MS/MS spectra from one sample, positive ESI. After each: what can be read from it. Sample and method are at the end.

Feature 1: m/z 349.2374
261.1847 999 C17H25O2+ loss of C4H8O2
317.2110 506 C20H29O3+ loss of CH4O
163.0751 238 C10H11O2+
349.2365 177 C21H33O4+ precursor
95.0852 172 C7H11+
231.1590 171 C12H23O4+
233.1535 167 C15H21O2+
135.1166 155 C10H15+
317.2474 148
109.1009 130 C8H13+
107.0852 122 C8H11+
81.0696 116 C6H9+
153.1270 107 C10H17O+
191.1063 101 C12H15O2+
289.2156 84 C19H29O2+ loss of C2H4O2
93.0696 83 C7H9+
69.0697 81 C5H9+
121.1009 81 C9H13+
289.2528 77
331.2634 74
83.0852 72 C6H11+
97.1008 69 C7H13+
109.0644 64 C7H9O+
85.0645 60 C5H9O+
125.0960 58 C8H13O+
135.0801 56 C9H11O+
79.0540 56 C6H7+
149.0956 52 C10H13O+
ID: C21H33O4+; most likely C21H32O4 as [M+H]+. No structure assigned. Eluted at 675 s.

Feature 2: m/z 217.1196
200.1055 999
217.1204 256 C10H13N6+ precursor
200.0931 251 C10H10N5+ loss of NH3
160.0742 173 C8H8N4+•
158.0712 158 C9H8N3+ loss of CH5N3
161.0820 148 C8H9N4+ loss of C2H4N2
134.0712 145 C7H8N3+ loss of C3H5N3
175.0977 136 C9H11N4+ loss of CH2N2
133.0634 122 C7H7N3+•
80.9476 120
199.0976 107
159.0791 103 C9H9N3+•
118.0523 94
176.0930 87 C8H10N5+ loss of C2H3N
135.0790 86
174.0898 73
122.0711 68 C6H8N3+ loss of C4H5N3
202.1086 62
135.0663 60 C6H7N4+ loss of C4H6N2
133.0758 56 C8H9N2+ loss of C2H4N4
189.1010 54
176.1055 53
157.1009 51
149.0820 50 C7H9N4+ loss of C3H4N2
108.0555 46 C5H6N3+
159.0668 41 C8H7N4+ loss of C2H6N2
60.0555 41
120.0555 40 C6H6N3+ loss of C4H7N3
ID: Ion formula C10H13N6+; adduct and structure open. This ion alone may not settle the call. Eluted at 722 s.

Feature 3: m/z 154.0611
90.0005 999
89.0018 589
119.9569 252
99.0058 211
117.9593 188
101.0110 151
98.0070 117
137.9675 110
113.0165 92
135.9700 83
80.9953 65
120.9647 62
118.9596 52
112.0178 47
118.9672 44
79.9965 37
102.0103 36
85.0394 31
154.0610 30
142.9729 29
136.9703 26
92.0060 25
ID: Ion formula C6H8N3O2+; adduct and structure open. A better scan would help confirm this. Some main peaks are unassigned, so the spectrum may be mixed. Eluted at 840 s.

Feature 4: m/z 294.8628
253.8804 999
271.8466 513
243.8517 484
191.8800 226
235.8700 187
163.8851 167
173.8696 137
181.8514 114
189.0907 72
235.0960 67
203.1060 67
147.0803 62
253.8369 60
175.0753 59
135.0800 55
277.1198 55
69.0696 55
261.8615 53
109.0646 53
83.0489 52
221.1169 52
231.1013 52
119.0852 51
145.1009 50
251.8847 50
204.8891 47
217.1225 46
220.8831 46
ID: Reads as inorganic or metal-containing ion. Eluted at 877 s.

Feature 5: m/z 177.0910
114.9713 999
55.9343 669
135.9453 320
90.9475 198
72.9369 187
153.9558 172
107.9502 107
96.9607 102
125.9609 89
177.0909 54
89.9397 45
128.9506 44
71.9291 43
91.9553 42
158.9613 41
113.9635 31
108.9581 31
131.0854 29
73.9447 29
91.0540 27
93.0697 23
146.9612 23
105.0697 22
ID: Ion formula C11H13O2+; adduct and structure open. This ion alone may not settle the call. Some main peaks are unassigned, so the spectrum may be mixed. Eluted at 881 s.

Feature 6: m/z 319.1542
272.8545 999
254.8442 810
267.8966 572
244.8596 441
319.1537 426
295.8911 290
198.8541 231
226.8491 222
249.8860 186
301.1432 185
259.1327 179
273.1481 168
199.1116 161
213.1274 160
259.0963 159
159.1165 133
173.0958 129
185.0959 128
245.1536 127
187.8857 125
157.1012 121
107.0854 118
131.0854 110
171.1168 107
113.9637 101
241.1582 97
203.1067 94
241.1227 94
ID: Best ion formula, uncertain: C18H23O5+. Some main peaks are unassigned, so the spectrum may be mixed. Eluted at 890 s.

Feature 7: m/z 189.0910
189.0908 999 C12H13O2+ precursor
121.9725 548
105.0697 500 C8H9+ loss of C4H4O2
161.0959 440 C11H13O+ loss of CO
120.9647 395
133.1010 385 C10H13+ loss of C2O2
119.0853 294 C9H11+ loss of C3H2O2
143.0853 278 C11H11+ loss of CH2O2
147.0802 269 C10H11O+ loss of C2H2O
83.0852 254
91.0540 228 C7H7+ loss of C5H6O2
55.0541 196 C4H7+
128.0618 186 C10H8+•
171.0802 177 C12H11O+ loss of H2O
79.0540 177 C6H7+
147.1165 170
133.0646 165 C9H9O+ loss of C3H4O
161.0595 165 C10H9O2+ loss of C2H4
145.1009 160 C11H13+ loss of CO2
117.0697 158 C9H9+ loss of C3H4O2
171.1167 151
69.0333 119 C4H5O+
131.0856 118 C10H11+ loss of C2H2O2
146.0719 116 C10H10O+•
69.0697 114 C5H9+
129.0698 114 C10H9+ loss of C2H4O2
55.0178 108 C3H3O+
115.0541 107 C9H7+ loss of C3H6O2
ID: Ion formula C12H13O2+; adduct and structure open. Eluted at 936 s.

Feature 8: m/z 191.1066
191.1065 999 C12H15O2+ precursor
105.9628 690
145.1010 633 C11H13+ loss of CH2O2
131.0854 446 C10H11+ loss of C2H4O2
105.0697 372 C8H9+ loss of C4H6O2
117.0696 370 C9H9+ loss of C3H6O2
91.0540 333 C7H7+
135.0803 287 C9H11O+ loss of C3H4O
107.0853 271 C8H11+ loss of C4H4O2
93.0697 259 C7H9+ loss of C5H6O2
173.0960 244 C12H13O+ loss of H2O
121.0645 229 C8H9O+ loss of C4H6O
121.1010 222 C9H13+ loss of C3H2O2
149.0959 219 C10H13O+ loss of C2H2O
119.0853 218 C9H11+ loss of C3H4O2
163.0752 215 C10H11O2+ loss of C2H4
79.0541 203 C6H7+
149.9402 187
163.1115 184 C11H15O+ loss of CO
145.0648 170 C10H9O+ loss of C2H6O
135.1166 160 C10H15+ loss of C2O2
149.9526 153
173.0594 133
131.0489 128 C9H7O+ loss of C3H8O
123.9722 123
81.0697 122 C6H9+
115.0540 122 C9H7+ loss of C3H8O2
149.9604 117
ID: Ion formula C12H15O2+; adduct and structure open. Eluted at 968 s.

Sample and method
Mass spectrometer: Orbitrap Fusion Lumos
Study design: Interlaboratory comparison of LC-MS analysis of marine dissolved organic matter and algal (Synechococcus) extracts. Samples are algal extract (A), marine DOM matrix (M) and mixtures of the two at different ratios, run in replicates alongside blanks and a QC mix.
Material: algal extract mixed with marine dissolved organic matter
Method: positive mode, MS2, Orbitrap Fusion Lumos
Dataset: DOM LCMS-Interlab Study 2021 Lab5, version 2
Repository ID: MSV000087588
